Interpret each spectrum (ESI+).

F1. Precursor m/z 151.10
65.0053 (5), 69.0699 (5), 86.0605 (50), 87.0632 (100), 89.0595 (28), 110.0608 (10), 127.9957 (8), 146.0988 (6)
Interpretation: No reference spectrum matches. Formula: undetermined. Low-mass fragments fit 86.0605 C4H8NO+. RT 5.5 min.

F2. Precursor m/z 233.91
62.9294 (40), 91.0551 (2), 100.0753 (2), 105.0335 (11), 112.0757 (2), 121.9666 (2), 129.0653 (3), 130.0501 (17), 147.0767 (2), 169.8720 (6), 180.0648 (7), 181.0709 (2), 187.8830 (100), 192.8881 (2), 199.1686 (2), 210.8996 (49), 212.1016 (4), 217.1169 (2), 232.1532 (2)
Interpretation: Reads as inorganic or metal-containing ion. RT 5.5 min.

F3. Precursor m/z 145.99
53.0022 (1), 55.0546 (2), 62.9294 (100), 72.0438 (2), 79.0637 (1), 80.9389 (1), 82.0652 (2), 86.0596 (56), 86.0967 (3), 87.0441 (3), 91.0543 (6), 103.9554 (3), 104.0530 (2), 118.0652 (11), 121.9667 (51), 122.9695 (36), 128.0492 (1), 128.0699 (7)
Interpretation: Reads as inorganic or metal-containing ion. RT 5.5 min.

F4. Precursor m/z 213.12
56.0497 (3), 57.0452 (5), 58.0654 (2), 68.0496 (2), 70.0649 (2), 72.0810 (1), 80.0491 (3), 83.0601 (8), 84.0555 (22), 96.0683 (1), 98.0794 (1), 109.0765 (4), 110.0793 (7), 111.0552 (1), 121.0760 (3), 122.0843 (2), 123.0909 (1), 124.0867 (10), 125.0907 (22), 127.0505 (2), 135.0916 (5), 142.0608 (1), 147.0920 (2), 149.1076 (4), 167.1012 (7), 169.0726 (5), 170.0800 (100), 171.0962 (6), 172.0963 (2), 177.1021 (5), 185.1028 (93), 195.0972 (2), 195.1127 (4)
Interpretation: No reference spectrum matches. Formula: undetermined. Low-mass fragments fit 57.0452 C2H5N2+. RT 5.5 min.

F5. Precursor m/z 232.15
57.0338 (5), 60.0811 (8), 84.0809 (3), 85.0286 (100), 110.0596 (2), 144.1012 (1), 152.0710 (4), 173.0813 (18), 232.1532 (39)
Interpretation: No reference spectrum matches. Formula: undetermined. Low-mass fragments fit 60.0811 C3H10N+. RT 5.5 min.

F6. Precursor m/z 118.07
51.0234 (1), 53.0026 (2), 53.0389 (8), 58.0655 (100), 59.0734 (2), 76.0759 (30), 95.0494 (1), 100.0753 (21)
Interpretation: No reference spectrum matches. Formula: undetermined. Low-mass fragments fit 58.0655 C3H8N+. RT 5.6 min.

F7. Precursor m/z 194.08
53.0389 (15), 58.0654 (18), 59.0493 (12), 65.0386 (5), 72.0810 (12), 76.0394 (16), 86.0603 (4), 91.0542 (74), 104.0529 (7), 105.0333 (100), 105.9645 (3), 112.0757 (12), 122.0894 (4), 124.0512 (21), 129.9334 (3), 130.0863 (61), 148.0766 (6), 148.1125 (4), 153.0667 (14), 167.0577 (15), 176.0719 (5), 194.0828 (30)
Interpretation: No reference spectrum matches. Formula: undetermined. Low-mass fragments fit 130.0863 C6H12NO2+, 112.0757 C6H10NO+, 91.0542 C7H7+, 76.0394 C2H6NO2+, 72.0810 C4H10N+, 59.0493 C3H7O+, 58.0654 C3H8N+, 53.0389 C4H5+. RT 5.6 min.

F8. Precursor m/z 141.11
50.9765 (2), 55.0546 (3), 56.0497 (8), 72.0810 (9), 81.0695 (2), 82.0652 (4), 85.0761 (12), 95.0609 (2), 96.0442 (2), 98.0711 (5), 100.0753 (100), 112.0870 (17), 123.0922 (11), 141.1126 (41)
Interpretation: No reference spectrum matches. Formula: undetermined. Low-mass fragments fit 72.0810 C4H10N+. RT 5.6 min.

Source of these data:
Organism or sample type: Homo sapiens
Mass spectrometer: Q Exactive
Preparation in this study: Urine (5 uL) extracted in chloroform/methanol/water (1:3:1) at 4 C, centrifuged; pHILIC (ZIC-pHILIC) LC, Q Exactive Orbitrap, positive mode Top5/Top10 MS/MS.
Smoking: ExSmoker
Clinical group: resistant hypertension patients
Extract: chloroform/methanol/water (1:3:1)
Method: pHILIC, Q Exactive, positive mode MS/MS
Material: urine
Data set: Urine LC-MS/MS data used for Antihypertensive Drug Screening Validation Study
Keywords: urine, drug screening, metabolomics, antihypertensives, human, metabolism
